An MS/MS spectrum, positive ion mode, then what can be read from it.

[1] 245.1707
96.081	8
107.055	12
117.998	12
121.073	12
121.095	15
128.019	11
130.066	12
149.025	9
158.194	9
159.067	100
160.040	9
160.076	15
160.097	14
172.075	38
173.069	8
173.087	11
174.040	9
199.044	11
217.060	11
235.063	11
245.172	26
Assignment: No confident match or formula. Retention 4.3 min.

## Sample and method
Study organism: Pseudomonas aeruginosa group
Instrument: maXis
Study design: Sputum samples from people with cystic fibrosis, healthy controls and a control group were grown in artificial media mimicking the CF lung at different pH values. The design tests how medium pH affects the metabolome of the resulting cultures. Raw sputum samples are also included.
Health: cystic fibrosis
Setting: pH 6.5
Material: sputum culture in artificial CF medium
Dataset: WinCF pH Experiments
MassIVE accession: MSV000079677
